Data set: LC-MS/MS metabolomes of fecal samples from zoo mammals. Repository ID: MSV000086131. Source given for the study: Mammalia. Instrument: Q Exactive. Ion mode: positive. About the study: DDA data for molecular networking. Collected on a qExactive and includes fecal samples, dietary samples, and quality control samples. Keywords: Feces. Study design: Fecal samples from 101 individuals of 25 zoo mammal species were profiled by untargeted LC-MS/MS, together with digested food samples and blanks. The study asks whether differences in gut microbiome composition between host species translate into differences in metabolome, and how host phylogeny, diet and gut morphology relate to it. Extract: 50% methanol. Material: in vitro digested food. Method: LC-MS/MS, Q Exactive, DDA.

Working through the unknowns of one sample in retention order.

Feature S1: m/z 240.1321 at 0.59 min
  240.132 = 100 (C9H19N3NaO3+ precursor)
  151.084 = 63 (C6H12N2NaO+ (C3H7NO2 lost))
  170.092 = 24 (C7H12N3O2+ (C2H7NaO lost))
  109.076 = 20 (C6H9N2+)
  112.037 = 17 (C3H7NNaO2+)
  123.089 = 15 (C5H12N2Na+)
  169.095 = 14 (C6H14N2NaO2+ (C3H5NO lost))
  129.102 = 14 (C6H13N2O+)
  126.103 = 11 (C6H12N3+)
  110.071 = 8 (C5H8N3+)
  197.140 = 8
  224.103 = 7
  153.066 = 6 (C7H9N2O2+ (C2H10NNaO lost))
  200.041 = 6
  84.081 = 5 (C5H10N+)
  168.113 = 5 (C8H14N3O+ (CH5NaO2 lost))
  180.904 = 5
  164.930 = 4
Result: [M+Na]+ of C9H19N3O3; a weak lead is Ala-Lys, CC(N)C(=O)NC(CCCCN)C(=O)O or something close to it. Class: Carboxylic acids and derivatives. This ion alone may not settle the call.

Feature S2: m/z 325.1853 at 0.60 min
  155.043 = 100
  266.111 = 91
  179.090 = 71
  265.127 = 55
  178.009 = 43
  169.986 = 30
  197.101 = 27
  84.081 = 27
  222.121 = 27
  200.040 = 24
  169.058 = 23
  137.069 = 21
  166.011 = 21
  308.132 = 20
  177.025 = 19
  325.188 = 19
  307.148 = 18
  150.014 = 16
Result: Fragments with one fitting formula: 84.081 C5H10N+. Often a marker: 84.081 (lysine or pipecolate immonium); isomers are possible. Formula: undetermined. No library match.

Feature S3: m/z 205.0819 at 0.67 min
  72.081 = 100 (C4H10N+)
  84.081 = 47 (C5H10N+)
  130.050 = 41 (C5H8NO3+ (C2H5NO2 lost))
  148.060 = 35 (C5H10NO4+ (C2H3NO lost))
  170.045 = 31 (C7H8NO4+ (H2O + NH3 lost))
  124.039 = 28 (C6H6NO2+ (CH7NO3 lost))
  88.039 = 23 (C3H6NO2+)
  129.102 = 18
  85.028 = 18 (C4H5O2+)
  90.055 = 17 (C3H8NO2+)
  84.044 = 16 (C4H6NO+)
  70.065 = 15 (C4H8N+)
  102.055 = 12 (C4H8NO2+)
  145.061 = 10 (C5H9N2O3+ (C2H4O2 lost))
  159.077 = 9 (C6H11N2O3+ (CH2O2 lost))
  141.066 = 8 (C6H9N2O2+ (CH2O2 + H2O lost))
  187.108 = 7
  110.071 = 7
Result: [M+H]+ of C7H12N2O5; a weak lead is glycyl-glutamate, NCC(=O)NC(CCC(=O)O)C(=O)O or something close to it. Class: Carboxylic acids and derivatives.
Possible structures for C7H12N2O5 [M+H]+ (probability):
  0.68 glycyl-glutamate, NCC(=O)NC(CCC(=O)O)C(=O)O
  0.32 other

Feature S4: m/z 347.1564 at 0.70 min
  129.102 = 100 (C6H13N2O+)
  84.081 = 49 (C5H10N+)
  147.076 = 35 (C5H11N2O3+)
  173.128 = 33 (C8H17N2O2+)
  130.050 = 30 (C5H8NO3+)
  173.092 = 28 (C7H13N2O3+)
  72.081 = 27 (C4H10N+)
  136.062 = 22
  102.055 = 19 (C4H8NO2+)
  84.044 = 18 (C4H6NO+)
  148.060 = 17 (C5H10NO4+)
  155.081 = 16 (C7H11N2O2+)
  70.065 = 14 (C4H8N+)
  147.113 = 14 (C6H15N2O2+)
  86.096 = 14 (C5H12N+)
  186.124 = 13 (C8H16N3O2+)
  89.071 = 12 (C3H9N2O+)
  201.087 = 12 (C8H13N2O4+)
Result: [M+H]+ of C13H22N4O7; a weak lead is Ala-Glu-Gln, CC(N)C(=O)NC(CCC(=O)O)C(=O)NC(CCC(N)=O)C(=O)O or something close to it.
Possible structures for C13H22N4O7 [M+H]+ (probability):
  0.10 Ala-Glu-Gln, CC(N)C(=O)NC(CCC(=O)O)C(=O)NC(CCC(N)=O)C(=O)O
  0.90 other

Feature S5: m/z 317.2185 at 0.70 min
  129.102 = 100 (C6H13N2O+)
  84.081 = 48 (C5H10N+)
  70.065 = 33 (C4H8N+)
  72.081 = 21 (C4H10N+)
  143.118 = 19 (C7H15N2O+)
  86.096 = 19 (C5H12N+)
  147.076 = 14 (C5H11N2O3+)
  130.050 = 11 (C5H8NO3+)
  204.134 = 10 (C8H18N3O3+)
  127.087 = 10 (C6H11N2O+)
  147.113 = 10 (C6H15N2O2+)
  171.113 = 9 (C8H15N2O2+)
  86.060 = 8 (C4H8NO+)
  218.150 = 8 (C9H20N3O3+ (C5H9NO lost))
  317.218 = 6 (C14H29N4O4+ precursor)
  130.086 = 6 (C6H12NO2+)
  148.061 = 6 (C5H10NO4+)
  101.107 = 6 (C5H13N2+)
Result: [M+H]+ of C14H28N4O4; a weak lead is isoleucylglycyllysine, CCC(C)C(N)C(=O)NCC(=O)NC(CCCCN)C(=O)O or something close to it. Class: Polypeptides.
Possible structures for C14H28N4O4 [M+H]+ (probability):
  0.15 leucylglycyllysine, CC(C)CC(N)C(=O)NCC(=O)NC(CCCCN)C(=O)O
  0.06 isoleucylglycyllysine, CCC(C)C(N)C(=O)NCC(=O)NC(CCCCN)C(=O)O
  0.79 other

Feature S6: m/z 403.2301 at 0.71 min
  403.229 = 100 (C16H31N6O6+ precursor)
  70.065 = 61 (C4H8N+)
  129.102 = 47 (C6H13N2O+)
  253.166 = 27
  84.081 = 27 (C5H10N+)
  386.203 = 27 (C16H28N5O6+ (NH3 lost))
  86.096 = 27 (C5H12N+)
  72.081 = 26 (C4H10N+)
  274.187 = 26 (C11H24N5O3+)
  270.192 = 23 (C12H24N5O2+)
  288.203 = 23 (C12H26N5O3+)
  157.108 = 21 (C6H13N4O+)
  112.087 = 21 (C5H10N3+)
  175.119 = 20 (C6H15N4O2+)
  225.171 = 18 (C11H21N4O+)
  211.158 = 15
  60.056 = 14
  115.087 = 13 (C5H11N2O+)
Result: Likely formula C16H30N6O6 ([M+H]+, ion C16H31N6O6+). Class: Polypeptides.
Possible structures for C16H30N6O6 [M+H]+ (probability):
  0.10 Arg-Ile-Asp, CCC(C)C(NC(=O)C(N)CCCN=C(N)N)C(=O)NC(CC(=O)O)C(=O)O
  0.90 other

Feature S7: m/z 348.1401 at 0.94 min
  173.092 = 100 (C7H13N2O3+)
  173.128 = 96 (C8H17N2O2+)
  86.096 = 80 (C5H12N+)
  72.081 = 58 (C4H10N+)
  102.055 = 56 (C4H8NO2+)
  137.046 = 49
  148.060 = 47 (C5H10NO4+)
  129.102 = 46 (C6H13N2O+)
  136.062 = 43
  201.123 = 41 (C9H17N2O3+)
  155.082 = 36 (C7H11N2O2+)
  201.087 = 32 (C8H13N2O4+)
  84.044 = 26 (C4H6NO+)
  84.081 = 24 (C5H10N+)
  131.118 = 23 (C6H15N2O+)
  187.108 = 23 (C8H15N2O3+)
  130.050 = 21 (C5H8NO3+)
  120.066 = 20 (C4H10NO3+)
Result: [M+H]+ of C13H21N3O8; a weak lead is Glu-Ala-Glu, CC(NC(=O)C(N)CCC(=O)O)C(=O)NC(CCC(=O)O)C(=O)O or something close to it.
Possible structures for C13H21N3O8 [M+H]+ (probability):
  0.26 Glu-Ala-Glu, CC(NC(=O)C(N)CCC(=O)O)C(=O)NC(CCC(=O)O)C(=O)O
  0.08 Ala-Glu-Glu, CC(N)C(=O)NC(CCC(=O)O)C(=O)NC(CCC(=O)O)C(=O)O
  0.66 other

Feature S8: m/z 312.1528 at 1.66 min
  136.076 = 100 (C8H10NO+)
  312.152 = 81 (C12H23N3NaO5+ precursor)
  241.116 = 34 (C9H18N2NaO4+ (C3H5NO lost))
  142.048 = 28 (C4H9NNaO3+)
  152.032 = 18 (C5H7NNaO3+)
  137.079 = 15
  70.065 = 14 (C4H8N+)
  110.071 = 13 (C5H8N3+)
  84.081 = 12 (C5H10N+)
  84.045 = 10 (C4H6NO+)
  294.141 = 8
  211.105 = 7 (C8H16N2NaO3+)
  148.060 = 7 (C5H10NO4+)
  86.096 = 7 (C5H12N+)
  268.127 = 7 (C10H19N3NaO4+ (C2H4O lost))
  128.032 = 6 (C3H7NNaO3+)
  223.105 = 6 (C9H16N2NaO3+ (C3H7NO2 lost))
  129.102 = 6 (C6H13N2O+)
Result: Ion formula probably C12H23N3NaO5+.
Possible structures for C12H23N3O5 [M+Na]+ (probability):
  0.19 Gly-Thr-Leu, CC(C)CC(NC(=O)C(NC(=O)CN)C(C)O)C(=O)O
  0.06 Leu-Gly-Thr, CC(C)CC(N)C(=O)NCC(=O)NC(C(=O)O)C(C)O
  0.75 other

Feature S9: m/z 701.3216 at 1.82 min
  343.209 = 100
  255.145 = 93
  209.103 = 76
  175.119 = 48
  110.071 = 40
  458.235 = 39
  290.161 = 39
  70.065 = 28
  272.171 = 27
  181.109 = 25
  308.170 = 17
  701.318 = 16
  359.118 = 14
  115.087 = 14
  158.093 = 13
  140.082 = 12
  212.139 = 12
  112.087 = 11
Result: Fragments with one fitting formula: 158.093 C6H12N3O2+, 140.082 C6H10N3O+, 115.087 C5H11N2O+, 112.087 C5H10N3+, 110.071 C5H8N3+, 70.065 C4H8N+. Often a marker: 110.071 (histidine immonium), 70.065 (proline immonium); isomers are possible. Formula: undetermined. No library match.

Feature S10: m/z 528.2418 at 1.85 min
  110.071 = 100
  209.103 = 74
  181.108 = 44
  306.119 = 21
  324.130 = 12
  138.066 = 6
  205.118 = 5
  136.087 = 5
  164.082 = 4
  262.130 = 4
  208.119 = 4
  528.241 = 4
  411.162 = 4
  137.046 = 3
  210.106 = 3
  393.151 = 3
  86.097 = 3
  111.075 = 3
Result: Fragments with one fitting formula: 138.066 C6H8N3O+, 110.071 C5H8N3+. Often a marker: 110.071 (histidine immonium); isomers are possible. Formula: undetermined. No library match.

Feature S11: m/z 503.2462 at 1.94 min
  86.096 = 100 (C5H12N+)
  129.102 = 36 (C6H13N2O+)
  131.118 = 28 (C6H15N2O+)
  84.081 = 27 (C5H10N+)
  70.065 = 26 (C4H8N+)
  244.093 = 21 (C9H14N3O5+)
  215.139 = 19 (C10H19N2O3+)
  197.128 = 19 (C10H17N2O2+)
  225.123 = 19 (C11H17N2O3+)
  217.118 = 18 (C9H17N2O4+)
  227.066 = 18 (C9H11N2O5+)
  242.150 = 17 (C11H20N3O3+)
  245.076 = 16 (C9H13N2O6+)
  101.071 = 16 (C4H9N2O+)
  84.044 = 15 (C4H6NO+)
  102.055 = 14 (C4H8NO2+)
  133.061 = 13 (C4H9N2O3+)
  72.081 = 13 (C4H10N+)
Result: Ion formula probably C20H35N6O9+.

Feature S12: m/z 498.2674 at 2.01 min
  110.071 = 100 (C5H8N3+)
  155.093 = 62 (C6H11N4O+)
  266.125 = 53 (C11H16N5O3+)
  249.098 = 43 (C11H13N4O3+)
  361.198 = 22
  120.066 = 18 (C4H10NO3+)
  344.171 = 15 (C16H26NO7+)
  343.194 = 13 (C10H27N6O7+)
  248.114 = 12 (C11H14N5O2+)
  214.155 = 11 (C10H20N3O2+)
  136.076 = 10 (C8H10NO+)
  221.103 = 7 (C10H13N4O2+)
  316.176 = 7
  326.171 = 7 (C15H24N3O5+)
  463.230 = 7 (C21H31N6O6+ (H2O + NH3 lost))
  379.208 = 6 (C17H27N6O4+)
  224.139 = 6 (C11H18N3O2+)
  197.129 = 6 (C10H17N2O2+)
Result: Ion formula probably C21H36N7O7+. Class: Polypeptides.

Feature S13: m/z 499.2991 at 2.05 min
  499.298 = 100 (C21H39N8O6+ precursor)
  312.166 = 67 (C13H22N5O4+)
  110.071 = 43 (C5H8N3+)
  70.065 = 29 (C4H8N+)
  255.145 = 29 (C11H19N4O3+)
  155.093 = 17 (C6H11N4O+)
  266.125 = 13 (C11H16N5O3+)
  143.118 = 11 (C7H15N2O+)
  215.114 = 11 (C8H15N4O3+)
  249.098 = 11 (C11H13N4O3+)
  84.081 = 10 (C5H10N+)
  175.119 = 10 (C6H15N4O2+)
  155.081 = 9 (C7H11N2O2+)
  129.102 = 9 (C6H13N2O+)
  152.057 = 9 (C5H6N5O+)
  112.050 = 8 (C4H6N3O+)
  127.087 = 7 (C6H11N2O+)
  482.272 = 7 (C21H36N7O6+ (NH3 lost))
Result: Ion formula probably C21H39N8O6+.

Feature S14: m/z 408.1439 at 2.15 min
  150.058 = 100 (C5H12NO2S+)
  84.044 = 58 (C4H6NO+)
  104.053 = 47 (C4H10NS+)
  195.076 = 41 (C9H11N2O3+)
  231.097 = 40 (C9H15N2O5+)
  213.087 = 36 (C9H13N2O4+)
  102.055 = 31 (C4H8NO2+)
  133.032 = 28 (C5H9O2S+)
  167.082 = 24 (C8H11N2O2+)
  241.082 = 21 (C10H13N2O5+)
  120.081 = 20 (C8H10N+)
  86.096 = 18 (C5H12N+)
  261.090 = 17 (C10H17N2O4S+)
  129.066 = 14 (C5H9N2O2+)
  70.065 = 11 (C4H8N+)
  130.050 = 11 (C5H8NO3+)
  56.050 = 10 (C3H6N+)
  129.102 = 9 (C6H13N2O+)
Result: [M+H]+ of C15H25N3O8S; a weak lead is Glu-Glu-Met, CSCCC(NC(=O)C(CCC(=O)O)NC(=O)C(N)CCC(=O)O)C(=O)O or something close to it.
Possible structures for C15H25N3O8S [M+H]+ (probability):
  0.50 Glu-Glu-Met, CSCCC(NC(=O)C(CCC(=O)O)NC(=O)C(N)CCC(=O)O)C(=O)O
  0.50 other

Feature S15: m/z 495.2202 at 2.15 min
  147.076 = 100 (C5H11N2O3+)
  129.102 = 86 (C6H13N2O+)
  120.081 = 84 (C8H10N+)
  204.098 = 39 (C7H14N3O4+)
  130.050 = 30 (C5H8NO3+)
  207.113 = 23 (C11H15N2O2+)
  187.071 = 22 (C7H11N2O4+)
  115.050 = 15 (C4H7N2O2+)
  84.081 = 14 (C5H10N+)
  217.097 = 13 (C12H13N2O2+)
  261.119 = 13 (C9H17N4O5+)
  101.071 = 13 (C4H9N2O+)
  136.076 = 12 (C8H10NO+)
  274.118 = 11 (C14H16N3O3+)
  102.055 = 9 (C4H8NO2+)
  130.106 = 8
  276.171 = 8 (C15H22N3O2+)
  186.087 = 8 (C7H12N3O3+)
Result: Ion formula probably C21H31N6O8+. Class: Polypeptides.
Possible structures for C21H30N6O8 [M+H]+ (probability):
  0.06 NC(=O)CCC(NC(=O)C(CC(N)=O)NC(=O)C(CO)NC(=O)C(N)Cc1ccccc1)C(=O)O (in silico)
  0.04 NC(=O)CCC(NC(=O)C(CC(N)=O)NC(=O)C(Cc1ccccc1)NC(=O)C(N)CO)C(=O)O (in silico)
  0.90 other

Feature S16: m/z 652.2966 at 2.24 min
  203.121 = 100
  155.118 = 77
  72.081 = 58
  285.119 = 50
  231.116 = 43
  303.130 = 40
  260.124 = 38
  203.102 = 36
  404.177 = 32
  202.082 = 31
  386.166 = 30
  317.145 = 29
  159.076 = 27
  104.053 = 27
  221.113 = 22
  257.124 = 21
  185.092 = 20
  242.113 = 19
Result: Fragments with one fitting formula: 159.076 C6H11N2O3+, 155.118 C8H15N2O+, 72.081 C4H10N+. Formula: undetermined. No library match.

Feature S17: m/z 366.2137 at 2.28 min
  156.077 = 100 (C6H10N3O2+)
  110.071 = 41 (C5H8N3+)
  253.129 = 39 (C11H17N4O3+)
  235.119 = 36 (C11H15N4O2+)
  70.065 = 31 (C4H8N+)
  86.096 = 13 (C5H12N+)
  183.149 = 13 (C10H19N2O+)
  129.102 = 12 (C6H13N2O+)
  211.144 = 7 (C11H19N2O2+)
  84.081 = 3
  116.070 = 2
  157.081 = 2
  330.193 = 2
  98.060 = 2
  120.081 = 2
  166.061 = 2
  138.066 = 2
  254.133 = 2
Result: [M+H]+ of C17H27N5O4; a weak lead is CC(C)CC(N)C(=O)N1CCCC1C(=O)NC(Cc1cnc[nH]1)C(=O)O or something close to it.
Possible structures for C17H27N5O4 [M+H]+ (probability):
  0.45 CC(C)CC(N)C(=O)N1CCCC1C(=O)NC(Cc1cnc[nH]1)C(=O)O
  0.06 CCC(C)C(N)C(=O)N1CCCC1C(=O)NC(Cc1cnc[nH]1)C(=O)O
  0.49 other

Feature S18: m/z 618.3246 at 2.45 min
  414.234 = 100 (C18H32N5O6+)
  244.165 = 72 (C11H22N3O3+)
  129.102 = 67 (C6H13N2O+)
  301.187 = 29 (C13H25N4O4+)
  226.155 = 28 (C11H20N3O2+)
  70.065 = 23 (C4H8N+)
  86.060 = 22 (C4H8NO+)
  247.111 = 20 (C18H15O+)
  171.076 = 20 (C7H11N2O3+)
  84.081 = 18 (C5H10N+)
  177.102 = 17 (C10H13N2O+)
  86.096 = 10 (C5H12N+)
  147.113 = 10 (C6H15N2O2+)
  240.134 = 8 (C11H18N3O3+)
  618.323 = 7 (C29H44N7O8+ precursor)
  286.139 = 7 (C12H20N3O5+)
  415.237 = 7
  120.081 = 7 (C8H10N+)
Result: [M+H]+ of C29H43N7O8; probably NCCCCC(NC(=O)C1CCCN1C(=O)CNC(=O)C1CC(O)CN1C(=O)C(Cc1ccccc1)NC(=O)CN)C(=O)O or a near isomer. Class: Carboxylic acids and derivatives.
Possible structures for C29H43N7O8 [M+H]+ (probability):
  0.74 NCCCCC(NC(=O)C1CCCN1C(=O)CNC(=O)C1CC(O)CN1C(=O)C(Cc1ccccc1)NC(=O)CN)C(=O)O
  0.26 other

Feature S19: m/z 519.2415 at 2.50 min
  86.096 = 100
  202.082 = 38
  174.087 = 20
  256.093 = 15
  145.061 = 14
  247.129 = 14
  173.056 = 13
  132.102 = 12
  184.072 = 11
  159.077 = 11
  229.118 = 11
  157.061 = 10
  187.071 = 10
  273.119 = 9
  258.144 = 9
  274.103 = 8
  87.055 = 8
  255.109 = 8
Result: Fragments with one fitting formula: 174.087 C6H12N3O3+, 173.056 C6H9N2O4+, 159.077 C6H11N2O3+, 157.061 C6H9N2O3+, 145.061 C5H9N2O3+, 132.102 C6H14NO2+, 87.055 C3H7N2O+, 86.096 C5H12N+. Formula candidates: C20H35N6O10+ 0.14. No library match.

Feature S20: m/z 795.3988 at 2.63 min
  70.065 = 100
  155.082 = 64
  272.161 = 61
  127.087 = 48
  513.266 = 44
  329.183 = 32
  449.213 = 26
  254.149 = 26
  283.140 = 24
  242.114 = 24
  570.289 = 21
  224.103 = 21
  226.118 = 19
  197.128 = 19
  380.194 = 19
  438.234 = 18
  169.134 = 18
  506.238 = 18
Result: Fragments with one fitting formula: 169.134 C9H17N2O+, 155.082 C7H11N2O2+, 127.087 C6H11N2O+, 70.065 C4H8N+. Often a marker: 70.065 (proline immonium); isomers are possible. Formula: undetermined. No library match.

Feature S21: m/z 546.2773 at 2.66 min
  72.081 = 100 (C4H10N+)
  259.092 = 59 (C10H15N2O6+)
  171.113 = 29 (C8H15N2O2+)
  241.082 = 24 (C10H13N2O5+)
  86.096 = 19 (C5H12N+)
  157.097 = 18 (C7H13N2O2+)
  229.118 = 17 (C10H17N2O4+)
  129.102 = 14 (C6H13N2O+)
  201.123 = 14 (C9H17N2O3+)
  270.181 = 10 (C13H24N3O3+)
  277.103 = 9 (C10H17N2O7+)
  148.060 = 9 (C5H10NO4+)
  84.044 = 8 (C4H6NO+)
  225.160 = 8 (C12H21N2O2+)
  286.139 = 6 (C12H20N3O5+)
  130.050 = 6 (C5H8NO3+)
  102.055 = 6 (C4H8NO2+)
  70.065 = 3
Result: Ion formula probably C23H40N5O10+.
Possible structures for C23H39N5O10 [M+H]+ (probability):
  0.11 CC(C)CC(NC(=O)CNC(=O)C(N)C(C)C)C(=O)NC(CCC(=O)O)C(=O)NC(CCC(=O)O)C(=O)O (in silico)
  0.89 other

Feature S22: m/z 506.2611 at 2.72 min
  70.065 = 100 (C4H8N+)
  169.097 = 83 (C8H13N2O2+)
  258.144 = 78 (C11H20N3O4+)
  86.096 = 64 (C5H12N+)
  141.102 = 37 (C7H13N2O+)
  215.139 = 22 (C10H19N2O3+)
  120.081 = 17 (C8H10N+)
  102.055 = 16 (C4H8NO2+)
  176.107 = 16 (C11H14NO+)
  161.092 = 13 (C6H13N2O3+)
  243.133 = 12 (C11H19N2O4+)
  150.058 = 12
  221.128 = 11 (C12H17N2O2+)
  187.144 = 11 (C9H19N2O2+)
  84.044 = 7 (C4H6NO+)
  72.081 = 7 (C4H10N+)
  104.053 = 7
  129.102 = 6 (C6H13N2O+)
Result: The ion is C24H36N5O7+. A better scan would help confirm this.

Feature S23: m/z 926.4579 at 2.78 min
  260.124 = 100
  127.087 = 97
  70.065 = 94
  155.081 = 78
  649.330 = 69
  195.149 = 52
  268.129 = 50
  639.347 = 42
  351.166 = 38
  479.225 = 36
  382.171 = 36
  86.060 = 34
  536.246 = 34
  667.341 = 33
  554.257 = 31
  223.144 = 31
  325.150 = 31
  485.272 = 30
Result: Fragments with one fitting formula: 155.081 C7H11N2O2+, 127.087 C6H11N2O+, 86.060 C4H8NO+, 70.065 C4H8N+. Often a marker: 70.065 (proline immonium); isomers are possible. Formula: undetermined. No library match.

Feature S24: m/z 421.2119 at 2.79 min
  86.096 = 100 (C5H12N+)
  70.065 = 44 (C4H8N+)
  187.144 = 39 (C9H19N2O2+)
  104.053 = 36 (C4H10NS+)
  150.058 = 35 (C5H12NO2S+)
  207.080 = 22
  159.077 = 19 (C6H11N2O3+)
  142.123 = 18 (C8H16NO+)
  72.081 = 16 (C4H10N+)
  215.139 = 14 (C10H19N2O3+)
  322.187 = 14
  74.060 = 12 (C3H8NO+)
  129.102 = 12 (C6H13N2O+)
  120.081 = 11 (C8H10N+)
  173.092 = 11 (C7H13N2O3+)
  152.107 = 10 (C9H14NO+)
  110.071 = 10 (C5H8N3+)
  197.129 = 10 (C10H17N2O2+)
Result: Ion formula probably C17H33N4O6S+.

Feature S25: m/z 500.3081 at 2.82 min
  169.097 = 100 (C8H13N2O2+)
  268.165 = 51 (C13H22N3O3+)
  70.065 = 24 (C4H8N+)
  86.096 = 19 (C5H12N+)
  141.102 = 19 (C7H13N2O+)
  185.165 = 12 (C10H21N2O+)
  72.081 = 9 (C4H10N+)
  213.160 = 5 (C11H21N2O2+)
  215.139 = 5 (C10H19N2O3+)
  233.149 = 4 (C10H21N2O4+)
  353.254 = 4
  240.170 = 4
  170.101 = 3
  269.168 = 3
  229.154 = 3
  171.113 = 2
  186.087 = 2
  86.060 = 2
Result: Ion formula probably C23H42N5O7+. A better scan would help confirm this.
